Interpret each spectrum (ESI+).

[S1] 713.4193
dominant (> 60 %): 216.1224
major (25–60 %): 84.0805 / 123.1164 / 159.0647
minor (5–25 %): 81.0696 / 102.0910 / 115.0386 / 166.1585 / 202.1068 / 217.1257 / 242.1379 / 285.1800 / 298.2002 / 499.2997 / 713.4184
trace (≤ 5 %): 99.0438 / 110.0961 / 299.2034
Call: Tentative composition C36H61N2O12+. Confidence 0.67. It comes off at 3.5 min.

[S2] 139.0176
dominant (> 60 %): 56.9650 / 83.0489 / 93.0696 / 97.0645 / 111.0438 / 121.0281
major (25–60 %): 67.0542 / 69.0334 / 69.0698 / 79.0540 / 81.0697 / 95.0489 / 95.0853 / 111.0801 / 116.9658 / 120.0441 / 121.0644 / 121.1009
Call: Unknown. It comes off at 3.5 min.

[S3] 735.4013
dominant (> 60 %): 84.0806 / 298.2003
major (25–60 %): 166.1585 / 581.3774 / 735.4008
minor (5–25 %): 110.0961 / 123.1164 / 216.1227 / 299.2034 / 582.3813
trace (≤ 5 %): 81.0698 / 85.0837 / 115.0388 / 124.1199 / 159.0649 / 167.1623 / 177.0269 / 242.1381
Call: Fragments with one fitting formula: 166.1585 C11H20N+, 110.0961 C7H12N+, 84.0806 C5H10N+. Often a marker: 84.0806 (lysine or pipecolate immonium); isomers are possible. It comes off at 3.5 min.

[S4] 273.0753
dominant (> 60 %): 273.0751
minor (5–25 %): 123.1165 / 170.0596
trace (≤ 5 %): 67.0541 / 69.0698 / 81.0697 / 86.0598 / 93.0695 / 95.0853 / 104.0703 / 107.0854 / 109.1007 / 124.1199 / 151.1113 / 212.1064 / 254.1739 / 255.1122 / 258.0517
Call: Tentative composition C15H13O5+. A better scan would help confirm this. It comes off at 3.5 min.

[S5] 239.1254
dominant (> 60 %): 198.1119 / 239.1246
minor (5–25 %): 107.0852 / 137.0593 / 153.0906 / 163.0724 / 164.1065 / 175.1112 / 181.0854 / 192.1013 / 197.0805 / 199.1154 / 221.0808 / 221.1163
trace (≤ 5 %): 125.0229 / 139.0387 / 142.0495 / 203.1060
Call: The ion is C11H20NaO4+. This ion alone may not settle the call. Much of the strong signal is not assigned to this ion. It comes off at 3.5 min.

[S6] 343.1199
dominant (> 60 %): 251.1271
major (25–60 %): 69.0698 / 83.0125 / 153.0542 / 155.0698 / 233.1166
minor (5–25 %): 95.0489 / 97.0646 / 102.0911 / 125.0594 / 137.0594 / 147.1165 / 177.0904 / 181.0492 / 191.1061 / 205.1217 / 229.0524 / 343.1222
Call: Ion C16H23O6S+, likely [M+H]+ of C16H22O6S; structure open. Confidence 0.78. It comes off at 3.5 min.

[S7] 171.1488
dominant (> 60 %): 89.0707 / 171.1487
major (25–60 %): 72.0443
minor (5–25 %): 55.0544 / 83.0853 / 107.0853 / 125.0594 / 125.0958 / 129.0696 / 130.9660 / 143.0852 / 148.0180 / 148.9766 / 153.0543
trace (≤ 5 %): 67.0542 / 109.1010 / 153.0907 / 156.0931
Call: Ion C9H19N2O+, likely [M+H]+ of C9H18N2O; structure open. Confidence 0.85. It comes off at 3.5 min.
Possible structures for C9H18N2O [M+H]+ (probability): 3-Cyclohexyl-1,1-dimethylurea, CN(C)C(=O)NC1CCCCC1 (26%); none of these (74%)

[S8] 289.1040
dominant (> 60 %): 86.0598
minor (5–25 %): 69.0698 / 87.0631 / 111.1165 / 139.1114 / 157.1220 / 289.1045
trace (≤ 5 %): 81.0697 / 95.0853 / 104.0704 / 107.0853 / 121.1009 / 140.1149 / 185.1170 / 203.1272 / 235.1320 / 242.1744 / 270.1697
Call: Tentative composition C14H18NaO5+. This ion alone may not settle the call. Much of the strong signal is not assigned to this ion. It comes off at 3.5 min.

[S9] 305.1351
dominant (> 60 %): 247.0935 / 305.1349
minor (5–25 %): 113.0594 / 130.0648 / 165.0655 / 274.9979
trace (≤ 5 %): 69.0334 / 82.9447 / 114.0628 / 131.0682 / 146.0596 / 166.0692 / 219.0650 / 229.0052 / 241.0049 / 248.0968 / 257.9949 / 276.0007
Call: Ion C15H22NaO5+, likely [M+Na]+ of C15H22O5; structure open. A better scan would help confirm this. Confidence 0.85. It comes off at 3.5 min.

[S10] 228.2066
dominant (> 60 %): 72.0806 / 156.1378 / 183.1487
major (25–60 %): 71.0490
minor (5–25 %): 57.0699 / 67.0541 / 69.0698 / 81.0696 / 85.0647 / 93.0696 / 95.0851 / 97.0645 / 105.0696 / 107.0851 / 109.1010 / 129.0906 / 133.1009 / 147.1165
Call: Mass differences fit C2H7N to 183.1487. The ion is C12H26N3O+. A better scan would help confirm this. Confidence 0.94. It comes off at 3.6 min.

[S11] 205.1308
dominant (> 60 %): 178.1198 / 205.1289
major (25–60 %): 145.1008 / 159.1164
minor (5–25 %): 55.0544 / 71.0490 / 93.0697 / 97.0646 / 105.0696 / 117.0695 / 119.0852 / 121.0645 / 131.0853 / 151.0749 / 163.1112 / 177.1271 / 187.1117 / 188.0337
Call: Mass differences fit HCN to 178.1198. Fragments with one fitting formula: 97.0646 C6H9O+, 93.0697 C7H9+, 71.0490 C4H7O+. It comes off at 3.6 min.

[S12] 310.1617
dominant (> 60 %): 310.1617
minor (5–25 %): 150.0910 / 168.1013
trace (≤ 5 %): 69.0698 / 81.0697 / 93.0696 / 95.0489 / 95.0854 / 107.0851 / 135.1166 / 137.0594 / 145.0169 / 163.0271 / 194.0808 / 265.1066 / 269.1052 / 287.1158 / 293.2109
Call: Tentative composition C14H25NNaO5+. A better scan would help confirm this. Confidence 0.80. It comes off at 3.6 min.

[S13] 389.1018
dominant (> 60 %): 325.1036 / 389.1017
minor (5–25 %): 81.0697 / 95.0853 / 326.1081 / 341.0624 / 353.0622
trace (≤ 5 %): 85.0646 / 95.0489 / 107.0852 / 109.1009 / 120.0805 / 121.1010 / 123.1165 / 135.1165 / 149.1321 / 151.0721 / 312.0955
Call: Ion C18H22NaO6S+, likely [M+Na]+ of C18H22O6S; structure open. This ion alone may not settle the call. Confidence 0.83. It comes off at 3.6 min.

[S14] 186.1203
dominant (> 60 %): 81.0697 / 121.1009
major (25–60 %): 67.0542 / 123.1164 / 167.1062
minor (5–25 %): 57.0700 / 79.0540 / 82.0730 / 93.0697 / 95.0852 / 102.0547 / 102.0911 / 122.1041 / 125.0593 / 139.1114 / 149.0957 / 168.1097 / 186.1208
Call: Ion C10H17O3+, likely [M+H]+ of C10H16O3; structure open. The selected precursor is its M+1 isotope peak. Confidence 0.88. It comes off at 3.6 min.

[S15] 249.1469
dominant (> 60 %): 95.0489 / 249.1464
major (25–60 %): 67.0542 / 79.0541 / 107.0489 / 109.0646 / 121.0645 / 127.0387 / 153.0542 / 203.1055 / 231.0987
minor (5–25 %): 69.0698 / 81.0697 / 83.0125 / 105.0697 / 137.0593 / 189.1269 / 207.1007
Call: Mass differences fit C3H6 to 207.1007, C2H6O to 203.1055, C2H4O2 to 189.1269. Fragments with one fitting formula: 127.0387 C6H7O3+, 107.0489 C7H7O+, 95.0489 C6H7O+. Candidate ion formulas, none certain: C15H21O3+, score 0.88. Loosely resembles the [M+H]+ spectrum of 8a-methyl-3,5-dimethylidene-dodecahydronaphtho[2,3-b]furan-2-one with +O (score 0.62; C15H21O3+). It comes off at 3.6 min.

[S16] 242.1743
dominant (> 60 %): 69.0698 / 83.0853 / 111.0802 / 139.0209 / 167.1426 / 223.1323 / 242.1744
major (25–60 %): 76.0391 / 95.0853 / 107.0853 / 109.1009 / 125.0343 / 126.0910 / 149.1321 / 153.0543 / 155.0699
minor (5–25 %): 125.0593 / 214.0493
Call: Mass differences fit C2H5NO2 to 167.1426. Ion C13H24NO3+, likely [M+H]+ of C13H23NO3; structure open. Confidence 0.83. It comes off at 3.6 min.

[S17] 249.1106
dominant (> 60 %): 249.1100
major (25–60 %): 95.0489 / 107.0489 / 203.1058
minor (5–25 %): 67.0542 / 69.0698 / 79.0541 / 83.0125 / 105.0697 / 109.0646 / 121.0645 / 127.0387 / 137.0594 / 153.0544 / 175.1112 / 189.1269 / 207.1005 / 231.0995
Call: Mass differences fit H2O to 231.0995, C2H2O to 207.1005, CH2O2 to 203.1058, C2H2O3 to 175.1112. Fragments with one fitting formula: 127.0387 C6H7O3+, 107.0489 C7H7O+, 95.0489 C6H7O+. Candidate ion formulas, none certain: C14H17O4+, score 0.88. If right, neutral C14H16O4, [M+H]+. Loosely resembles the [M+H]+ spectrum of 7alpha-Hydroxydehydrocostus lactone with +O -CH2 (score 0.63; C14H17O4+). It comes off at 3.6 min.

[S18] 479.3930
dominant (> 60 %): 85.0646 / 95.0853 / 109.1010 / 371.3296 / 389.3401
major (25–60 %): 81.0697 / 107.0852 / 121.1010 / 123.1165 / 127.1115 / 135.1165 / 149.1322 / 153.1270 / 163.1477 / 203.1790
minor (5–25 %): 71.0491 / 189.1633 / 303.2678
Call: Fragments with one fitting formula: 109.1010 C8H13+, 95.0853 C7H11+, 85.0646 C5H9O+. Candidate ion formulas, none certain: C26H55O7+, score 0.53. If right, neutral C26H54O7, [M+H]+. It comes off at 3.7 min.

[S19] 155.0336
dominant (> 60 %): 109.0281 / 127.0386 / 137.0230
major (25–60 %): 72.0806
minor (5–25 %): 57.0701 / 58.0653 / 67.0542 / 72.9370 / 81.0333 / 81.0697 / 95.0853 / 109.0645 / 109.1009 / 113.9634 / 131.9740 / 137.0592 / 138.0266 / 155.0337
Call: Mass differences fit H2O to 137.0230, CO to 127.0386, CH2O2 to 109.0281, C2H2O3 to 81.0333. Ion C7H7O4+, likely [M+H]+ of C7H6O4; structure open. Confidence 0.89. It comes off at 3.7 min.

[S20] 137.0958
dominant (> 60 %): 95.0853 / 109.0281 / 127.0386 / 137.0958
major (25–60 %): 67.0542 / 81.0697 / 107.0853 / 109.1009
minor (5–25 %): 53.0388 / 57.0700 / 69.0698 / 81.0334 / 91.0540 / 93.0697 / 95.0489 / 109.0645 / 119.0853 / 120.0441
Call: Mass differences fit CO to 109.1009, CH2O to 107.0853, C2H2O to 95.0853, C2H6O to 91.0540. The ion is C9H13O+. Confidence 1.00. It comes off at 3.7 min.

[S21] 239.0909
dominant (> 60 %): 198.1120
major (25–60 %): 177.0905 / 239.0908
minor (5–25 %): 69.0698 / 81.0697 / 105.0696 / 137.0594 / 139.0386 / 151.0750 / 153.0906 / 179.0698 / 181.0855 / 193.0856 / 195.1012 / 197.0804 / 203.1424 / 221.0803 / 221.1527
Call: Mass differences fit H2O to 221.0803, C2H2O to 197.0804, CO2 to 195.1012, C2H4O2 to 179.0698. The ion is C12H15O5+. A better scan would help confirm this. Confidence 0.96. It comes off at 3.7 min.

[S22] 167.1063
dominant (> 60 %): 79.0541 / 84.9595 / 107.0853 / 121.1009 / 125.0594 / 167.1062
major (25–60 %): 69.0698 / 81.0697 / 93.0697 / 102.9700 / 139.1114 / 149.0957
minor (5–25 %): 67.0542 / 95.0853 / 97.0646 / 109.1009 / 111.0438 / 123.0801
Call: Mass differences fit H2O to 149.0957, CO to 139.1114, C3H6 to 125.0594, C2H4O2 to 107.0853. Ion C10H15O2+, likely [M+H]+ of C10H14O2; structure open. Confidence 0.74. It comes off at 3.7 min.
Possible structures for C10H14O2 [M+H]+ (probability): Perillic acid, C=C(C)C1CC=C(C(=O)O)CC1 (20%); myrtenic acid, CC1(C)C2CC=C(C(=O)O)C1C2 (6%); none of these (74%)

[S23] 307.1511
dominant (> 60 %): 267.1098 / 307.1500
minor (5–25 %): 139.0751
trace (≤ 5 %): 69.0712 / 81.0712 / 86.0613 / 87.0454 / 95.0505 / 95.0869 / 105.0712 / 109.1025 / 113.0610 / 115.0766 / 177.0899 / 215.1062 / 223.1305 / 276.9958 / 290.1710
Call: Tentative composition C15H24NaO5+. This ion alone may not settle the call. It comes off at 3.7 min.

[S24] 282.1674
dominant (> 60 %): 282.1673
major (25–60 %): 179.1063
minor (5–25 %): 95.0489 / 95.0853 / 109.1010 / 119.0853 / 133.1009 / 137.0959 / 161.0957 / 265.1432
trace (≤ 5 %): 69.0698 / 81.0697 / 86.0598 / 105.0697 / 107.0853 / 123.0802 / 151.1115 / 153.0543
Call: Ion C13H25NNaO4+, likely [M+Na]+ of C13H25NO4; structure open. Class: Carboxylic acids and derivatives. This ion alone may not settle the call. Confidence 0.89. It comes off at 3.7 min.

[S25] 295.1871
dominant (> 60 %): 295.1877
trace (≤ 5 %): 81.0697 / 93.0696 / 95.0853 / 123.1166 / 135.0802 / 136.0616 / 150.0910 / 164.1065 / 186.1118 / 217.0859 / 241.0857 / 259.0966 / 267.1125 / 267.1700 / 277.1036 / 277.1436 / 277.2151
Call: Tentative composition C15H28NaO4+. This ion alone may not settle the call. It comes off at 3.7 min.

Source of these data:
Species: Alternaria
Mass spectrometer: Q Exactive
Sample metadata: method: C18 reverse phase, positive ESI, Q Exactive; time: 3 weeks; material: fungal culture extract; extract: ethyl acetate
Project: Chemical and Genetic Fungal Diversity
